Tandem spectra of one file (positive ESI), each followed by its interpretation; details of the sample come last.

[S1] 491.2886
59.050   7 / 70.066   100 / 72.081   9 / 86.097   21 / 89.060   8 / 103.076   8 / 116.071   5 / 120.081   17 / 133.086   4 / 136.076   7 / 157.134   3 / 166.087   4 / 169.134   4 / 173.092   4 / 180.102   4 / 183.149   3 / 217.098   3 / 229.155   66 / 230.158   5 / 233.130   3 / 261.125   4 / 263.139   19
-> Best ion formula, uncertain: C25H39N4O6+. (p = 0.69). Eluted at 130 s.
Peaks:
  59.050 C3H7O+
  70.066 C4H8N+
  72.081 C4H10N+
  86.097 C5H12N+
  103.076 C5H11O2+
  116.071 C5H10NO2+
  120.081 C8H10N+
  136.076 C8H10NO+
  166.087 C9H12NO2+
  229.155 C11H21N2O3+
  261.125 C14H17N2O3+
  263.139 C14H19N2O3+

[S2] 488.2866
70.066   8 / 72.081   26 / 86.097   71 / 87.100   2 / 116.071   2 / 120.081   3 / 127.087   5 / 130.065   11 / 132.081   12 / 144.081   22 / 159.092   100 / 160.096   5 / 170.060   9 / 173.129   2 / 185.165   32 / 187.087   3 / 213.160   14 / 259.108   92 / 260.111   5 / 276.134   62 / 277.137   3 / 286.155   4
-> Ion C25H38N5O5+, likely [M+H]+ of C25H37N5O5; structure open. Class: Polypeptides. (p = 0.84). Eluted at 131 s.
Peaks:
  70.066 C4H8N+
  72.081 C4H10N+
  86.097 C5H12N+
  127.087 C6H11N2O+
  130.065 C9H8N+
  132.081 C9H10N+
  144.081 C10H10N+
  159.092 C10H11N2+
  170.060 C11H8NO+
  185.165 C10H21N2O+
  213.160 C11H21N2O2+
  259.108 C14H15N2O3+
  276.134 C14H18N3O3+
  286.155 C16H20N3O2+

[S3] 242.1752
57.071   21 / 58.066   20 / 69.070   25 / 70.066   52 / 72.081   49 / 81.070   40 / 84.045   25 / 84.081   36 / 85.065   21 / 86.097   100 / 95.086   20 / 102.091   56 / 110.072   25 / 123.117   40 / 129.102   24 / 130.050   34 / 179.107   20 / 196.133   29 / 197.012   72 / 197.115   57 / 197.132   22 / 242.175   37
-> Best ion formula, uncertain: C13H24NO3+. (p = 0.86). Eluted at 132 s.
Peaks:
  57.071 C4H9+
  58.066 C3H8N+
  69.070 C5H9+
  70.066 C4H8N+
  72.081 C4H10N+
  81.070 C6H9+
  84.045 C4H6NO+
  84.081 C5H10N+
  85.065 C5H9O+
  86.097 C5H12N+
  95.086 C7H11+
  102.091 C5H12NO+
  123.117 C9H15+
  130.050 C5H8NO3+
  179.107 C11H15O2+ loss of C2H9NO
  196.133 C11H18NO2+ loss of C2H6O
  242.175 C13H24NO3+ (precursor)

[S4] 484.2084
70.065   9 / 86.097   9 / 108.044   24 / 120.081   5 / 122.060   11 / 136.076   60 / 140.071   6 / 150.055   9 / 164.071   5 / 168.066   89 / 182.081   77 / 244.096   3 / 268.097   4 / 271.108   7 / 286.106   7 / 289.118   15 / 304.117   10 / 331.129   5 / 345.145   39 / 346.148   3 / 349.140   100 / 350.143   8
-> Best ion formula, uncertain: C25H30N3O7+. (p = 0.58). Eluted at 148 s.
Peaks:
  70.065 C4H8N+
  86.097 C5H12N+
  108.044 C6H6NO+
  120.081 C8H10N+
  122.060 C7H8NO+
  136.076 C8H10NO+
  140.071 C7H10NO2+
  150.055 C8H8NO2+
  164.071 C9H10NO2+
  168.066 C8H10NO3+
  182.081 C9H12NO3+
  271.108 C15H15N2O3+
  286.106 C16H16NO4+
  289.118 C15H17N2O4+
  304.117 C16H18NO5+
  331.129 C17H19N2O5+
  345.145 C18H21N2O5+
  349.140 C17H21N2O6+

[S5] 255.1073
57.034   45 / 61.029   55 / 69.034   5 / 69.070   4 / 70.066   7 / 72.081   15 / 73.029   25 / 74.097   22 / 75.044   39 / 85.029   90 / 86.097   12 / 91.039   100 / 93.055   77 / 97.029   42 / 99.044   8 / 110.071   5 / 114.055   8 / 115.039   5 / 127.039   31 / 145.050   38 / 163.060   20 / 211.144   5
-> Precursor loses C6H10O5 to 93.055, C6H12O6 to 75.044. By mass alone: 114.055 C5H8NO2+, 93.055 C3H9O3+, 91.039 C3H7O3+, 86.097 C5H12N+, 75.044 C3H7O2+, 74.097 C4H12N+, 73.029 C3H5O2+, 72.081 C4H10N+, 70.066 C4H8N+, 61.029 C2H5O2+, 57.034 C3H5O+. No formula scored well. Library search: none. Eluted at 150 s.

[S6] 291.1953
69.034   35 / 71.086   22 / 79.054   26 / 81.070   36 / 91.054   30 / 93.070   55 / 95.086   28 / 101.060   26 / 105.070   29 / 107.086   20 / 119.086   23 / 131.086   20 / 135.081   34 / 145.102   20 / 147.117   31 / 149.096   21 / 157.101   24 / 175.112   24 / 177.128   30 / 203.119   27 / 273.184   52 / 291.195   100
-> Precursor loses H2O to 273.184. By mass alone: 157.101 C12H13+, 147.117 C11H15+, 145.102 C11H13+, 131.086 C10H11+, 119.086 C9H11+, 107.086 C8H11+, 105.070 C8H9+, 95.086 C7H11+, 93.070 C7H9+, 91.054 C7H7+, 81.070 C6H9+, 79.054 C6H7+, 71.086 C5H11+, 69.034 C4H5O+. Possible markers: 91.054 (benzyl or tropylium). No formula scored well. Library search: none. Eluted at 163 s.

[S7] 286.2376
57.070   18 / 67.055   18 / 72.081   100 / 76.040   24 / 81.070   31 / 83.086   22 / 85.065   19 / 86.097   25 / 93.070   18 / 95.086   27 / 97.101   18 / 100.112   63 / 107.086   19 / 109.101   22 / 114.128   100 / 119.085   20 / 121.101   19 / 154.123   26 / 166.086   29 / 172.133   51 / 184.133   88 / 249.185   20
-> Best ion formula, uncertain: C16H32NO3+. (p = 0.80). Eluted at 164 s.
Peaks:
  57.070 C4H9+
  67.055 C5H7+
  72.081 C4H10N+
  76.040 C2H6NO2+
  81.070 C6H9+
  83.086 C6H11+
  85.065 C5H9O+
  86.097 C5H12N+
  93.070 C7H9+
  95.086 C7H11+
  97.101 C7H13+
  100.112 C6H14N+
  107.086 C8H11+
  109.101 C8H13+
  114.128 C7H16N+
  119.085 C9H11+
  121.101 C9H13+
  154.123 C9H16NO+
  172.133 C9H18NO2+
  184.133 C10H18NO2+

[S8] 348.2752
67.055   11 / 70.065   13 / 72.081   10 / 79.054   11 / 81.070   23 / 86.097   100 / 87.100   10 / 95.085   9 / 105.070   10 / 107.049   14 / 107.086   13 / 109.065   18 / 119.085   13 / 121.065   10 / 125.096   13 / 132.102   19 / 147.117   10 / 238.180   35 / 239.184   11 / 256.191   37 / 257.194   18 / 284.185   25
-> By mass alone: 147.117 C11H15+, 119.085 C9H11+, 107.086 C8H11+, 105.070 C8H9+, 95.085 C7H11+, 86.097 C5H12N+, 81.070 C6H9+, 79.054 C6H7+, 72.081 C4H10N+, 70.065 C4H8N+, 67.055 C5H7+. Possible markers: 86.097 (leucine or isoleucine immonium). Formula candidates: C18H38NO5+ 0.14. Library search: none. Eluted at 165 s.

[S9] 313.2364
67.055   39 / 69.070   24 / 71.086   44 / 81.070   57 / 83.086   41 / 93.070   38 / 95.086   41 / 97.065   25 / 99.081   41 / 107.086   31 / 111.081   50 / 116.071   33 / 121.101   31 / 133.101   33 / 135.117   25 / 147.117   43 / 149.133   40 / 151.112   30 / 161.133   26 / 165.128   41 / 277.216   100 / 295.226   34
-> Precursor loses H2O to 295.226, 2 H2O to 277.216. By mass alone: 149.133 C11H17+, 135.117 C10H15+, 121.101 C9H13+, 107.086 C8H11+, 95.086 C7H11+, 93.070 C7H9+, 83.086 C6H11+, 81.070 C6H9+, 71.086 C5H11+, 69.070 C5H9+, 67.055 C5H7+. No formula scored well. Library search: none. Eluted at 167 s.

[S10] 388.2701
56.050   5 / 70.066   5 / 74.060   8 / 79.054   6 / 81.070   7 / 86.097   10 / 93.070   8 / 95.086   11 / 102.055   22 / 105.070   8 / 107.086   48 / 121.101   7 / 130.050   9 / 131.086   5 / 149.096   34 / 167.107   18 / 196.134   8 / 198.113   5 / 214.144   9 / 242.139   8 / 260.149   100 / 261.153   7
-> Best ion formula, uncertain: C20H38NO6+. A better scan would help confirm this. (p = 0.79). Eluted at 172 s.
Peaks:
  56.050 C3H6N+
  70.066 C4H8N+
  74.060 C3H8NO+
  79.054 C6H7+
  81.070 C6H9+
  86.097 C5H12N+
  93.070 C7H9+
  95.086 C7H11+
  102.055 C4H8NO2+
  105.070 C8H9+
  107.086 C8H11+
  121.101 C9H13+
  130.050 C5H8NO3+
  131.086 C10H11+
  149.096 C10H13O+
  167.107 C10H15O2+
  196.134 C11H18NO2+
  198.113 C10H16NO3+
  214.144 C11H20NO3+
  242.139 C12H20NO4+
  260.149 C12H22NO5+

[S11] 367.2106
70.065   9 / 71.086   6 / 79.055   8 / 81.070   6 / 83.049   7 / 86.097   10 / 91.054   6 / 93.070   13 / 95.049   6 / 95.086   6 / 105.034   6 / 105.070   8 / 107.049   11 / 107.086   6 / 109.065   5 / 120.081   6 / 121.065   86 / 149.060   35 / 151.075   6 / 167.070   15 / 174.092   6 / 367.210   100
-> By mass alone: 120.081 C8H10N+, 107.086 C8H11+, 105.070 C8H9+, 95.086 C7H11+, 93.070 C7H9+, 91.054 C7H7+, 86.097 C5H12N+, 81.070 C6H9+, 79.055 C6H7+, 71.086 C5H11+, 70.065 C4H8N+. No formula scored well. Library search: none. Eluted at 173 s.

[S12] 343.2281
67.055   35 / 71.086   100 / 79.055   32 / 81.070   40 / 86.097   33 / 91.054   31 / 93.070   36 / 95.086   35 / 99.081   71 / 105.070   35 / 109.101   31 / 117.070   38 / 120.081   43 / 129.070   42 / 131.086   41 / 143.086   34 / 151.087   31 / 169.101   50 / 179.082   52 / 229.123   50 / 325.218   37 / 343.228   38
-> Precursor loses H2O to 325.218. By mass alone: 169.101 C13H13+, 143.086 C11H11+, 131.086 C10H11+, 129.070 C10H9+, 120.081 C8H10N+, 117.070 C9H9+, 109.101 C8H13+, 105.070 C8H9+, 95.086 C7H11+, 93.070 C7H9+, 91.054 C7H7+, 86.097 C5H12N+, 81.070 C6H9+, 79.055 C6H7+, 71.086 C5H11+, 67.055 C5H7+. Possible markers: 120.081 (phenylalanine immonium), 91.054 (benzyl or tropylium), 86.097 (leucine or isoleucine immonium). No formula scored well. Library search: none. Eluted at 177 s.

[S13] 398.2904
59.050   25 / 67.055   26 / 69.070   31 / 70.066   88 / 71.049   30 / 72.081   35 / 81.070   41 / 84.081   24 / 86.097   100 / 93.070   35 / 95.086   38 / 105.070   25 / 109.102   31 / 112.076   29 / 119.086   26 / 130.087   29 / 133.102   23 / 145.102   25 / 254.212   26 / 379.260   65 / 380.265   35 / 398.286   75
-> By mass alone: 145.102 C11H13+, 133.102 C10H13+, 130.087 C6H12NO2+, 119.086 C9H11+, 109.102 C8H13+, 105.070 C8H9+, 95.086 C7H11+, 93.070 C7H9+, 86.097 C5H12N+, 84.081 C5H10N+, 81.070 C6H9+, 72.081 C4H10N+, 70.066 C4H8N+, 69.070 C5H9+, 67.055 C5H7+, 59.050 C3H7O+. Possible markers: 86.097 (leucine or isoleucine immonium), 84.081 (lysine or pipecolate immonium), 70.066 (proline immonium). No formula scored well. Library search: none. Eluted at 187 s.

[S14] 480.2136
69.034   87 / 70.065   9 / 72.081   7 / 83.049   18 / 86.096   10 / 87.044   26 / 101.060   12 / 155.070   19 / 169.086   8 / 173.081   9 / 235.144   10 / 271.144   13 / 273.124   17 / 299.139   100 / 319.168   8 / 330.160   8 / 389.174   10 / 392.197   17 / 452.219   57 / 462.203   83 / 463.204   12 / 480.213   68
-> Ion C26H30N3O6+, likely [M+H]+ of C26H29N3O6; structure open. Class: Tetrapyrroles and derivatives. (p = 0.89). Eluted at 190 s.
Peaks:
  69.034 C4H5O+
  70.065 C4H8N+
  72.081 C4H10N+
  83.049 C5H7O+
  86.096 C5H12N+
  87.044 C4H7O2+
  101.060 C5H9O2+
  155.070 C8H11O3+
  169.086 C9H13O3+
  173.081 C8H13O4+
  235.144 C13H19N2O2+
  271.144 C16H19N2O2+
  273.124 C15H17N2O3+
  299.139 C17H19N2O3+
  330.160 C21H20N3O+
  389.174 C25H25O4+ loss of CH5N3O2
  392.197 C23H26N3O3+ loss of C3H4O3
  452.219 C25H30N3O5+ loss of CO
  462.203 C26H28N3O5+ loss of H2O
  480.213 C26H30N3O6+ (precursor)
Ranked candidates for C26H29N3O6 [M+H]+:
  0.12 C=CC1=C(C)C(=Cc2[nH]c(Cc3[nH]c(C=O)c(C)c3CCC(=O)O)c(CCC(=O)O)c2C)NC1=O
  0.06 C=CC1=C(C)C(=O)NC1=Cc1[nH]c(Cc2[nH]c(C=O)c(C)c2CCC(=O)O)c(CCC(=O)O)c1C
  0.82 none of these

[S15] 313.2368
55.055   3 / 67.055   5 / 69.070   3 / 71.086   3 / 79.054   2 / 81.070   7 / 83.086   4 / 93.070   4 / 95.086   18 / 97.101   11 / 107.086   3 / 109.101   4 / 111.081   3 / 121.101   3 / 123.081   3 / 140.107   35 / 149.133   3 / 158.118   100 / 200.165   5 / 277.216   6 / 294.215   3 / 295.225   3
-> The ion is C18H33O4+. Much of the strong signal is not assigned to this ion. Eluted at 195 s.

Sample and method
Source given for the study: environmental samples
Mass spectrometer: Q Exactive
Study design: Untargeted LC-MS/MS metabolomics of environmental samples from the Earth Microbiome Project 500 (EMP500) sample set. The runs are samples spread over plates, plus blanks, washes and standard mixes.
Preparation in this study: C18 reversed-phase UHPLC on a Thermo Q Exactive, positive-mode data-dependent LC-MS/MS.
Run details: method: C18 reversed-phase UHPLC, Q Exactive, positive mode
Title: EMP 500 Metabolomics
Accession: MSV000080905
